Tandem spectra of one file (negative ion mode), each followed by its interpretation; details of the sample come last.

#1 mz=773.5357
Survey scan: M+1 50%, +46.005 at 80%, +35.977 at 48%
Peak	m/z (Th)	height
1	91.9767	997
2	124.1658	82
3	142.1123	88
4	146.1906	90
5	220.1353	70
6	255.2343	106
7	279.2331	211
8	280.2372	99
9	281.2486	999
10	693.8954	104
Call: C42H78O10P-; most likely C42H79O10P as [M-H]-. No structure assigned. This scan alone may not settle the call. Eluted at 555 s. CE 27.5.
Fragment ions: 255.2343 C16H31O2-; 279.2331 C18H31O2-; 281.2486 C18H33O2-

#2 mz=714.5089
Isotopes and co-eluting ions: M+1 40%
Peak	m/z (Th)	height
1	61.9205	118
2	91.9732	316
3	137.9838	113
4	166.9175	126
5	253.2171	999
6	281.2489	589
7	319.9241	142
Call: Probably PE 34:2, C39H74NO8P, as [M-H]-. Eluted at 559 s. CE 27.5.
Fragment ions: 253.2171 C16H29O2-; 281.2489 C18H33O2-

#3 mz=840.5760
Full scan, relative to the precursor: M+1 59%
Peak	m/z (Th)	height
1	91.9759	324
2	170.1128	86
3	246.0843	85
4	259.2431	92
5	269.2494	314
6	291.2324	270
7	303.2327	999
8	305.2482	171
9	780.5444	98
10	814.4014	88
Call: C46H83NO10P-; most likely C45H82NO8P as [M+HCOO]-. No structure assigned. Class: Glycerophospholipids. Eluted at 562 s. CE 27.5.
Fragment ions: 259.2431 C19H31-; 269.2494 C17H33O2-; 291.2324 C19H31O2-; 303.2327 C20H31O2-; 305.2482 C20H33O2-

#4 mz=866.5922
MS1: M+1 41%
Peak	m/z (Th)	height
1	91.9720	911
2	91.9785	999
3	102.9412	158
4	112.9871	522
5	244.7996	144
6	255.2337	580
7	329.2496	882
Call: Best ion formula, uncertain: C48H85NO10P-. This scan alone may not settle the call. Some main peaks are unassigned, so the spectrum may be mixed. Eluted at 580 s. CE 27.5.

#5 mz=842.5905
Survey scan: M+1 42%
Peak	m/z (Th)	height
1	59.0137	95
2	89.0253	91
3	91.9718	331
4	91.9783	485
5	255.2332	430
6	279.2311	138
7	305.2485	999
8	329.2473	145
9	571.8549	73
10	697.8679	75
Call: Ion formula C46H85NO10P-; adduct and structure open. Class: Glycerophospholipids. Eluted at 580 s. CE 27.5.
Fragment ions: 59.0137 C2H3O2-; 89.0253 C3H5O3-; 255.2332 C16H31O2-; 305.2485 C20H33O2-; 329.2473 C22H33O2-

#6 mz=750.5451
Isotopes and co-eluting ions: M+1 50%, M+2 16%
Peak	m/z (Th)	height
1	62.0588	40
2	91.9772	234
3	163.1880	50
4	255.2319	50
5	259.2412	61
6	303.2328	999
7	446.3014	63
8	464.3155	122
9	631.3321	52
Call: C43H77NO7P-; most likely C43H78NO7P as [M-H]-. No structure assigned. Eluted at 584 s. CE 27.5.
Fragment ions: 255.2319 C16H31O2-; 303.2328 C20H31O2-; 464.3155 C23H47NO6P-

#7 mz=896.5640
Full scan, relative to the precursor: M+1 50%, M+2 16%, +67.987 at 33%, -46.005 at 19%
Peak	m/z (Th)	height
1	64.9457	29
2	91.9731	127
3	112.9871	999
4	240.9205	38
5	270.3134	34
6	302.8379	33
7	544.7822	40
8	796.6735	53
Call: Best ion formula, uncertain: C48H83NO12P-. Another ion of the same compound would help confirm this. Eluted at 590 s. CE 27.5.

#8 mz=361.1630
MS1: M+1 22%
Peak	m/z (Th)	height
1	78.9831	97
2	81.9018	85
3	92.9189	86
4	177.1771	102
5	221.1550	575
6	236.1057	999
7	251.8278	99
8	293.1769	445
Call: C18H26NaO6-; most likely C17H26O4 as [M-H+HCOONa]-. No structure assigned. Another ion of the same compound would help confirm this. Eluted at 617 s. CE 27.5.
Fragment ions: 221.1550 C14H21O2-; 293.1769 C17H25O4- loss of CHNaO2

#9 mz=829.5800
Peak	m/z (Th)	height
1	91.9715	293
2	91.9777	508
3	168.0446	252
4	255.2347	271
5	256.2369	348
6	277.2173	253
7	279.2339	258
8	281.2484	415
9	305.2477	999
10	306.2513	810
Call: Probably PC 36:3, C44H82NO8P, as [M+HCOO]-. The selected precursor is its M+1 isotope peak. Eluted at 639 s. CE 27.5.

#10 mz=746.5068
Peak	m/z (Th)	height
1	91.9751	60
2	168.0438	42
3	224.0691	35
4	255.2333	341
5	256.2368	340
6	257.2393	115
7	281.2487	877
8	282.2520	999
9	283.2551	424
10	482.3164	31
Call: Best ion formula, uncertain: C41H74NNaO7P-. Another ion of the same compound would help confirm this. The spectrum may be mixed. Eluted at 639 s. CE 27.5.
Fragment ions: 255.2333 C16H31O2-

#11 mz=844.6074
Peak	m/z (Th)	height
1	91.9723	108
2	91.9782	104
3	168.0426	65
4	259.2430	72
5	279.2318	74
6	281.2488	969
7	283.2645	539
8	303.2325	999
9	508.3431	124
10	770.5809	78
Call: C46H87NO10P-; most likely C45H86NO8P as [M+HCOO]-. No structure assigned. The spectrum may be mixed. Eluted at 646 s. CE 27.5.
Fragment ions: 168.0426 C4H11NO4P-; 259.2430 C19H31-; 279.2318 C18H31O2-; 281.2488 C18H33O2-; 283.2645 C18H35O2-; 303.2325 C20H31O2-; 508.3431 C25H51NO7P-

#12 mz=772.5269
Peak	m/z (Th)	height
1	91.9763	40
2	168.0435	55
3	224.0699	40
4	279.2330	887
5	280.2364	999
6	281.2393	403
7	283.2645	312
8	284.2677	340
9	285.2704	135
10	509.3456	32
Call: Best ion formula, uncertain: C43H76NNaO7P-. Another ion of the same compound would help confirm this. The spectrum may be mixed. Eluted at 671 s. CE 27.5.
Fragment ions: 283.2645 C18H35O2-

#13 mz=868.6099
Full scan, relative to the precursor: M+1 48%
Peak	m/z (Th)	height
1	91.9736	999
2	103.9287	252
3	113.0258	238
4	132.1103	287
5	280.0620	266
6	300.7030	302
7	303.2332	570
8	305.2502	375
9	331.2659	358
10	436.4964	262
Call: Ion formula C48H87NO10P-; adduct and structure open. This scan alone may not settle the call. Some main peaks are unassigned, so the spectrum may be mixed. Eluted at 678 s. CE 27.5.

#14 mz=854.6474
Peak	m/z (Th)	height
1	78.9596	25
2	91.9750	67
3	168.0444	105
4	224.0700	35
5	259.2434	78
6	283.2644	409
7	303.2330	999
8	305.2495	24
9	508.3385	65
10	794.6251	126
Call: Probably SM 42:4;O2, C47H89N2O6P, as [M+HCOO]-. The selected precursor is its M+1 isotope peak. The spectrum may be mixed. Eluted at 692 s. CE 27.5.

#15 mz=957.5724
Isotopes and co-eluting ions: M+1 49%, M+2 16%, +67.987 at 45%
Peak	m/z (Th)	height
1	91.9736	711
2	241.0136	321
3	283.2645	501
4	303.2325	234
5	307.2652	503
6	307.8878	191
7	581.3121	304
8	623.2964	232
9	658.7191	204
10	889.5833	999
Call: Probably PI 40:5, C49H85O13P, as [M+HCOO]-. Eluted at 733 s. CE 27.5.
Fragment ions: 283.2645 C18H35O2-; 303.2325 C20H31O2-; 307.2652 C20H35O2-; 581.3121 C27H50O11P-

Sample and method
MS platform: Thermo Q Exactive Orbitrap
Study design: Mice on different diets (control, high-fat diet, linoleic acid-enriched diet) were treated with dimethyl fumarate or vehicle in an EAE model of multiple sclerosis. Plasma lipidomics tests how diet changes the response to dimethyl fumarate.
Run type: pooled QC
Sample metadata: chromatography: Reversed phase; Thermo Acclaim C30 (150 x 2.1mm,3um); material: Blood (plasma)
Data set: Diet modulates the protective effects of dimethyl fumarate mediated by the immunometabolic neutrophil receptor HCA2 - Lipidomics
